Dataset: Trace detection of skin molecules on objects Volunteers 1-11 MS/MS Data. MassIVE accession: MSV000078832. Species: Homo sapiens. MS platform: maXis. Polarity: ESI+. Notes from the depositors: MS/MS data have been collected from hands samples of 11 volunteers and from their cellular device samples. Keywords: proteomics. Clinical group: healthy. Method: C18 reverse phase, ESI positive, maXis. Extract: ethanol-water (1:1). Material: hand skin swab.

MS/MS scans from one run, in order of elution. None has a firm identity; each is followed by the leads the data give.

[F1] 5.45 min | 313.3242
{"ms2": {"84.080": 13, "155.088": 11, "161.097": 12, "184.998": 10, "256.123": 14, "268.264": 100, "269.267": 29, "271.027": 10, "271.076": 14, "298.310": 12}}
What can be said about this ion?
Ion formula probably C19H41N2O+.

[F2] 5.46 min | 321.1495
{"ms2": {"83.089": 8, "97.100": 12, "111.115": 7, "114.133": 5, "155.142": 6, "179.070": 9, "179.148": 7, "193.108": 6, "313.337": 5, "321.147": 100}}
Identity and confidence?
Unknown.

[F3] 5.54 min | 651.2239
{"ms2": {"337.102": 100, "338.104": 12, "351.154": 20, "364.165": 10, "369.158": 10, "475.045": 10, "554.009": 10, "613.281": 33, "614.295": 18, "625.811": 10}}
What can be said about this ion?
Tentatively Diethylene glycol dibenzoate, O=C(OCCOCCOC(=O)c1ccccc1)c1ccccc1 (C18H18O5, [2M+Na]+). Another ion of the same compound would help confirm this. (p = 0.65)
